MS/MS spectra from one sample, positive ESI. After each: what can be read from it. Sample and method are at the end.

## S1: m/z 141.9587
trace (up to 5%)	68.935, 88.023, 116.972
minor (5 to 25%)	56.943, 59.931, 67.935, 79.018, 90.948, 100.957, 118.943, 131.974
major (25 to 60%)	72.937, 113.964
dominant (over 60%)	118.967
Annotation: Likely inorganic or metal-containing ion. Eluted at 719 s.

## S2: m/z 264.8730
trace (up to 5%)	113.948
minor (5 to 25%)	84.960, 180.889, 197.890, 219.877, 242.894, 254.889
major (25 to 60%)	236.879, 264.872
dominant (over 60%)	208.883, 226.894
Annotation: Likely inorganic or metal-containing ion. Eluted at 720 s.

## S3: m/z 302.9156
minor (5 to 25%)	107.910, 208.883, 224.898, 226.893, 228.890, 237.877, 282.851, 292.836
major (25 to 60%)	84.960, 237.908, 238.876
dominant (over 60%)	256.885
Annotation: Likely inorganic or metal-containing ion. Eluted at 721 s.

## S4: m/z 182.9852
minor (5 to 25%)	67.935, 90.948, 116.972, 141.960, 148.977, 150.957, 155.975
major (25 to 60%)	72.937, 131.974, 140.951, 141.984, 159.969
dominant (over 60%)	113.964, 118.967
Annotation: Likely inorganic or metal-containing ion. Eluted at 722 s.

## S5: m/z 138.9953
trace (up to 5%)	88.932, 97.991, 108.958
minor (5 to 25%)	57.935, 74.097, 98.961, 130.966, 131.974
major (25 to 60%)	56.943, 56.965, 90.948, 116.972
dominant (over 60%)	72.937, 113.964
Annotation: Likely inorganic or metal-containing ion. Eluted at 724 s.

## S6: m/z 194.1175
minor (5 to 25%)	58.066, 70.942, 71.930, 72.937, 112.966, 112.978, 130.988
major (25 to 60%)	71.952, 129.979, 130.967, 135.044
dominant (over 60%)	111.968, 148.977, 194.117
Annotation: C11H16NO2+; most likely C11H16NO2 as [M]+. No structure assigned. Much of the strong signal is not assigned to this ion. Eluted at 724 s.

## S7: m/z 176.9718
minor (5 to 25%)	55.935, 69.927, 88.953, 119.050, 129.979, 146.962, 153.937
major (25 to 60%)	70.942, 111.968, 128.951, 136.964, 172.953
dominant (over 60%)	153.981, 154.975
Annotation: Likely inorganic or metal-containing ion. Eluted at 725 s.

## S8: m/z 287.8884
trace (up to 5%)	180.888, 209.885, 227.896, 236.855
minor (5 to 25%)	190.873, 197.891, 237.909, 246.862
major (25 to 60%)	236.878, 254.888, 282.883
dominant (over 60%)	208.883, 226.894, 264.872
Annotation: Likely inorganic or metal-containing ion. Eluted at 725 s.

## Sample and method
Sample origin: Rattus
Instrument: Q Exactive
Preparation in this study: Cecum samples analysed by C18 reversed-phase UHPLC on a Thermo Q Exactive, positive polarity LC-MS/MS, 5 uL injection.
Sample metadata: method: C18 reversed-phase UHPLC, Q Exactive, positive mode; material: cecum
Data set: SEED - Rat Cecum
MassIVE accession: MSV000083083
